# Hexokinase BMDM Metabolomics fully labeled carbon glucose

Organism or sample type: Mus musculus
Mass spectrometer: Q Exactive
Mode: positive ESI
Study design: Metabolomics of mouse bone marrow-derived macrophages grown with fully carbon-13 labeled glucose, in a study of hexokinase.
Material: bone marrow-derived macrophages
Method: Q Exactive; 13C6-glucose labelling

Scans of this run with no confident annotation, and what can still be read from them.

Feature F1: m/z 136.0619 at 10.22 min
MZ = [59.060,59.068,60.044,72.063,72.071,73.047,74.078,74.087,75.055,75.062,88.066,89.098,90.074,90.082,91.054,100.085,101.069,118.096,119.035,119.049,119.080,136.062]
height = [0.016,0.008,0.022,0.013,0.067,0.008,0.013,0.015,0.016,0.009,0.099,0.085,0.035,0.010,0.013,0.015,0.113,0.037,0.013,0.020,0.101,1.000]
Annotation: Ion formula probably C5H6N5+. May be an in-source fragment.

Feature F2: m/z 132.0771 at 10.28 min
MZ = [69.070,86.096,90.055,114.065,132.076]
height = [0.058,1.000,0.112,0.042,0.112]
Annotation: Ion formula C4H10N3O2+; adduct and structure open. Some main peaks are unassigned, so the spectrum may be mixed.

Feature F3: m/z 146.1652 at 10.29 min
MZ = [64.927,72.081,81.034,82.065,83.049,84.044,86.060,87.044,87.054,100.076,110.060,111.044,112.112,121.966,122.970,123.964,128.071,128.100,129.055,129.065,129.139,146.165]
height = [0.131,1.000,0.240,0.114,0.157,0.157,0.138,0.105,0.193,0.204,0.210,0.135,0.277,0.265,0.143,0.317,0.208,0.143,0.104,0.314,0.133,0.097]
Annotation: Ion formula C7H20N3+; adduct and structure open. A better scan would help confirm this. Some main peaks are unassigned, so the spectrum may be mixed.

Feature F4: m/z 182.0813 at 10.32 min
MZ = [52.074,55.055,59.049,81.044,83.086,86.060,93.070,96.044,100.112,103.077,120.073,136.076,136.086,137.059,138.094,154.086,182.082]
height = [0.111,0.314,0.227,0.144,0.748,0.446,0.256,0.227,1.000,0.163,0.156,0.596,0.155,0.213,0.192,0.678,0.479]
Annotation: Ion formula C9H12NO3+; adduct and structure open. Confidence 1.00.
Ranked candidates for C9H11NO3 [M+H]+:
  Tyrosine, NC(Cc1ccc(O)cc1)C(=O)O, p=0.15
  CC12C(=O)N=C(O)C1C1CCC2O1, p=0.05
  other, p=0.80
Assigned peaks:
  m/z 55.055 C4H7+
  m/z 59.049 C3H7O+
  m/z 83.086 C6H11+ loss of C3HNO3
  m/z 86.060 C4H8NO+ loss of C5H4O2
  m/z 93.070 C7H9+ loss of C2H3NO3
  m/z 96.044 C5H6NO+ loss of C4H6O2
  m/z 136.076 C8H10NO+ loss of CH2O2
  m/z 137.059 C8H9O2+ loss of CH3NO
  m/z 154.086 C8H12NO2+ loss of CO
  m/z 182.082 C9H12NO3+ (precursor)

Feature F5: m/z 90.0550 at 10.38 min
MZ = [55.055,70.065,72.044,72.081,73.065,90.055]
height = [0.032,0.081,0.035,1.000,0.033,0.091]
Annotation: Ion formula C3H8NO2+; adduct and structure open. May be an in-source fragment. Some main peaks are unassigned, so the spectrum may be mixed.

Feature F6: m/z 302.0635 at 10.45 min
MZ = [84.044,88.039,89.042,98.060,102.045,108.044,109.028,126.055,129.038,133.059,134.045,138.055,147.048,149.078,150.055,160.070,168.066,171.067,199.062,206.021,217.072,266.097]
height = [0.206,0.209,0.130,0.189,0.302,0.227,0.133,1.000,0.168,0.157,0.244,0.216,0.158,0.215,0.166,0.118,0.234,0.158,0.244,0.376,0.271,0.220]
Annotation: Tentatively N-Acetyl-D-Glucosamine 6-Phosphate, CC(=O)NC1C(O)OC(COP(=O)(O)O)C(O)C1O (C8H16NO9P, [M+H]+). Confidence 0.59.
Ranked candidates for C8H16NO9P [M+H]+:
  N-Acetyl-D-Glucosamine 6-Phosphate, CC(=O)NC1C(O)OC(COP(=O)(O)O)C(O)C1O, p=0.59
  CC(=O)NC(C=O)C(O)C(O)C(O)COP(=O)(O)O, p=0.07
  other, p=0.34
Assigned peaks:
  m/z 84.044 C4H6NO+
  m/z 88.039 C3H6NO2+
  m/z 98.060 C5H8NO+
  m/z 108.044 C6H6NO+
  m/z 109.028 C6H5O2+
  m/z 126.055 C6H8NO2+
  m/z 134.045 C4H8NO4+
  m/z 138.055 C7H8NO2+
  m/z 150.055 C8H8NO2+
  m/z 206.021 C6H9NO5P+ loss of C2H8O4

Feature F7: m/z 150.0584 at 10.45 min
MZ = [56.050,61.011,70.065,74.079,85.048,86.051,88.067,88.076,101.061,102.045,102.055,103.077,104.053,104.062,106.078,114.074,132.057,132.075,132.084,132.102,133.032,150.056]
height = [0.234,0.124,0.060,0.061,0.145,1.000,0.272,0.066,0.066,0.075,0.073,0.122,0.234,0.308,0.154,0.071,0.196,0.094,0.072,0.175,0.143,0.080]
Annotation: Ion formula probably C5H12NO2S+. Some main peaks are unassigned, so the spectrum may be mixed.

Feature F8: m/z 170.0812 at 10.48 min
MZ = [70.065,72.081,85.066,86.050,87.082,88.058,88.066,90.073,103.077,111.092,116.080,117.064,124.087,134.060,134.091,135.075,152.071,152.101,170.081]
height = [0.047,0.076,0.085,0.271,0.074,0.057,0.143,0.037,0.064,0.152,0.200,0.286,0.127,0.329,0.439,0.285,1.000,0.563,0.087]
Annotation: C8H12NO3+; most likely C8H11NO3 as [M+H]+. No structure assigned. Some main peaks are unassigned, so the spectrum may be mixed.

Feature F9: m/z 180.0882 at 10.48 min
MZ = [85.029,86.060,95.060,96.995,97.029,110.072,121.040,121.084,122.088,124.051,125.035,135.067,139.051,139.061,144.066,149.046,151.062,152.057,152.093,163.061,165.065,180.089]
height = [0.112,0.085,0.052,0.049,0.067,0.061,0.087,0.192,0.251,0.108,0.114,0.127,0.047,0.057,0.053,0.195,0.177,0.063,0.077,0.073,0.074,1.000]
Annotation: C7H10N5O+; most likely C7H9N5O as [M+H]+. No structure assigned. A better scan would help confirm this. Confidence 0.78.
Ranked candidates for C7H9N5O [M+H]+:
  7-deaza-7-aminomethyl-guanine, NCc1c[nH]c2[nH]c(N)nc(=O)c12, p=0.18
  2-amino-7-methyl-7,8-dihydro-3H-pteridin-4-one, CC1C=Nc2c(nc(N)[nH]c2=O)N1, p=0.03
  7-(Aminomethyl)-7-deazaguanine, N=c1nc(O)c2c([nH]1)N=CC2CN, p=0.03
  other, p=0.76
Assigned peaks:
  m/z 86.060 C4H8NO+ loss of C3H2N4
  m/z 95.060 C5H7N2+ loss of C2H3N3O
  m/z 110.072 C5H8N3+ loss of C2H2N2O
  m/z 121.040 C6H5N2O+ loss of CH5N3
  m/z 124.051 C5H6N3O+ loss of C2H4N2
  m/z 135.067 C6H7N4+ loss of CH3NO
  m/z 139.061 C5H7N4O+ loss of C2H3N
  m/z 149.046 C6H5N4O+ loss of CH5N
  m/z 151.062 C6H7N4O+ loss of CH3N
  m/z 152.057 C5H6N5O+ loss of C2H4
  m/z 152.093 C6H10N5+ loss of CO
  m/z 163.061 C7H7N4O+ loss of NH3
  m/z 165.065 C6H7N5O+•
  m/z 180.089 C7H10N5O+ (precursor)

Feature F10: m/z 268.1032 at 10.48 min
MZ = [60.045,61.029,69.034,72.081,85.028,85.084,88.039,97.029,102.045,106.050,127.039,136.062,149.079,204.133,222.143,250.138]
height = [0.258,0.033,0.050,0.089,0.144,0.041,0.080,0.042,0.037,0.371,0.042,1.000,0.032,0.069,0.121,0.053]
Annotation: Ion formula probably C10H14N5O4+. A better scan would help confirm this. Confidence 0.58.
Ranked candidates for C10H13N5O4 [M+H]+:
  Adenosine, Nc1ncnc2c1ncn2C1OC(CO)C(O)C1O, p=0.14
  2-(hydroxymethyl)-5-(2-imino-1H-purin-9-yl)oxolane-3,4-diol, N=c1nc2c(c[nH]1)ncn2C1OC(CO)C(O)C1O, p=0.03
  other, p=0.83
Assigned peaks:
  m/z 60.045 C2H6NO+
  m/z 69.034 C4H5O+
  m/z 72.081 C4H10N+
  m/z 85.028 C4H5O2+
  m/z 88.039 C3H6NO2+
  m/z 97.029 C5H5O2+
  m/z 106.050 C3H8NO3+
  m/z 127.039 C6H7O3+
  m/z 136.062 C5H6N5+

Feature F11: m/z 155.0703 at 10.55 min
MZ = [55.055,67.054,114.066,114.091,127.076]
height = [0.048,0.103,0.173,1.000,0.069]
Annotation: Ion formula probably C8H11O3+. This spectrum alone may not be enough to confirm it. Some main peaks are unassigned, so the spectrum may be mixed.

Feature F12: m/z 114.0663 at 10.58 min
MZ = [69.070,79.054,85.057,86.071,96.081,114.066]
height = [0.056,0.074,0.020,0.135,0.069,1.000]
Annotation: Ion formula C4H8N3O+; adduct and structure open. May be an in-source fragment.

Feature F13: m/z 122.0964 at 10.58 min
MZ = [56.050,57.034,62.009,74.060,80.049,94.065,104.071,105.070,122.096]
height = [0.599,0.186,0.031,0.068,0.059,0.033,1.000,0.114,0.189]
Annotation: Ion formula C8H12N+; adduct and structure open.

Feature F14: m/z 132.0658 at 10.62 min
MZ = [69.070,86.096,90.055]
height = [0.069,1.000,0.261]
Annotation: C5H10NO3+; most likely C5H9NO3 as [M+H]+. No structure assigned. Some main peaks are unassigned, so the spectrum may be mixed.

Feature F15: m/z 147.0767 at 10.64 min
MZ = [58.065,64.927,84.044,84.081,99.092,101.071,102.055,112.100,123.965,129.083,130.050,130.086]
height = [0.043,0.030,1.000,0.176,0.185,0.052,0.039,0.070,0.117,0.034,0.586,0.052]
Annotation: Tentatively Glutamine, NC(=O)CCC(N)C(=O)O (C5H10N2O3, [M+H]+). Class: Carboxylic acids and derivatives. Confidence 0.69.
Ranked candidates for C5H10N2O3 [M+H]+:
  Glutamine, NC(=O)CCC(N)C(=O)O, p=0.69
  other, p=0.31
Assigned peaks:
  m/z 58.065 C3H8N+ loss of C2H3NO3
  m/z 84.044 C4H6NO+ loss of CH5NO2
  m/z 101.071 C4H9N2O+ loss of CH2O2
  m/z 130.050 C5H8NO3+ loss of NH3

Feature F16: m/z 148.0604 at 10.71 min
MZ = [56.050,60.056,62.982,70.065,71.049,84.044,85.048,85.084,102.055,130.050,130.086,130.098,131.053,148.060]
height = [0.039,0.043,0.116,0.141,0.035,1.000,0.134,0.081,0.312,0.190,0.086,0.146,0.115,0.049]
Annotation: Likely glutamic acid, NC(CCC(=O)O)C(=O)O (C5H9NO4, [M+H]+). Confidence 0.90.
Ranked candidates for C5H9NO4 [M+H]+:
  glutamic acid, NC(CCC(=O)O)C(=O)O, p=0.90
  other, p=0.10
Assigned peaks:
  m/z 70.065 C4H8N+ loss of CH2O4
  m/z 84.044 C4H6NO+ loss of CH2O2 + H2O
  m/z 102.055 C4H8NO2+ loss of CH2O2
  m/z 130.050 C5H8NO3+ loss of H2O
  m/z 148.060 C5H10NO4+ (precursor)

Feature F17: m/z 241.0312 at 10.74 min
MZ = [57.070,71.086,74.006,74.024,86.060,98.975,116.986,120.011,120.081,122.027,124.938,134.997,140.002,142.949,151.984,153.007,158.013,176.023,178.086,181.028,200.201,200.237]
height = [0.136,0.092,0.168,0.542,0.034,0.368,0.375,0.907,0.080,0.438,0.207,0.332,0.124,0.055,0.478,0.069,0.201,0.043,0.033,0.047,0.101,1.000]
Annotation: Likely Cystine, NC(CSSCC(N)C(=O)O)C(=O)O (C6H12N2O4S2, [M+H]+). Confidence 0.81.
Ranked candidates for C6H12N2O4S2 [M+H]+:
  Cystine, NC(CSSCC(N)C(=O)O)C(=O)O, p=0.81
  other, p=0.19
Assigned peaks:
  m/z 57.070 C4H9+
  m/z 71.086 C5H11+
  m/z 74.006 C2H4NS+
  m/z 74.024 C2H4NO2+
  m/z 98.975 H3O4S+
  m/z 120.011 C3H6NO2S+
  m/z 122.027 C3H8NO2S+
  m/z 140.002 C2H6NO4S+
  m/z 151.984 C3H6NO2S2+ loss of C3H7NO2
  m/z 181.028 C4H9N2O4S+ loss of C2H4S

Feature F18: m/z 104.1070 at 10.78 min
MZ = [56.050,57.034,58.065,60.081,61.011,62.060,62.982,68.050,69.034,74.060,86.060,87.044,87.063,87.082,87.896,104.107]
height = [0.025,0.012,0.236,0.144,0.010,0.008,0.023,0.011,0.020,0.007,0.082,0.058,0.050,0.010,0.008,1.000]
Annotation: Tentatively Choline, C[N+](C)(C)CCO (C5H14NO, [M]+). Confidence 0.55.
Ranked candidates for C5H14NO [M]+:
  Choline, C[N+](C)(C)CCO, p=0.55
  other, p=0.45
Assigned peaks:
  m/z 56.050 C3H6N+ loss of C2H8O
  m/z 57.034 C3H5O+ loss of C2H9N
  m/z 58.065 C3H8N+ loss of C2H6O
  m/z 60.081 C3H10N+ loss of C2H4O
  m/z 104.107 C5H14NO+ (precursor)

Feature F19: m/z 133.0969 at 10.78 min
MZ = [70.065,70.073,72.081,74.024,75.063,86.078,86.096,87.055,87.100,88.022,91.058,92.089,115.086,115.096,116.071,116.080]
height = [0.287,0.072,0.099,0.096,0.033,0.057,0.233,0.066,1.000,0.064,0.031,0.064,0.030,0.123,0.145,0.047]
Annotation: C5H13N2O2+; most likely C5H12N2O2 as [M+H]+. No structure assigned. Some main peaks are unassigned, so the spectrum may be mixed.

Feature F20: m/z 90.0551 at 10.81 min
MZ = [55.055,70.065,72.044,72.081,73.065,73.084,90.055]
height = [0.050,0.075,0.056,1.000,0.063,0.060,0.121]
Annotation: Ion formula C3H8NO2+; adduct and structure open. May be an in-source fragment. Some main peaks are unassigned, so the spectrum may be mixed.

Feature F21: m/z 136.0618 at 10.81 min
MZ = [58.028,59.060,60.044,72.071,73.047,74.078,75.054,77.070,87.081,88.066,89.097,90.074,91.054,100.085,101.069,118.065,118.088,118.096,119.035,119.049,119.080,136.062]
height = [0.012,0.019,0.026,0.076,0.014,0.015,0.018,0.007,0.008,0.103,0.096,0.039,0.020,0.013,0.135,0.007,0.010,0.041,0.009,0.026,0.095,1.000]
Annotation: Ion formula probably C5H6N5+.

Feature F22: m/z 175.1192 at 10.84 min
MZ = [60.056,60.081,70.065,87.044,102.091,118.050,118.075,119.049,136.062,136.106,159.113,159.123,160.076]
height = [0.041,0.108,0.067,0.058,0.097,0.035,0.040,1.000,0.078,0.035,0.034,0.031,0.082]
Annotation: Ion formula C6H15N4O2+; adduct and structure open. A better scan would help confirm this. Some main peaks are unassigned, so the spectrum may be mixed.
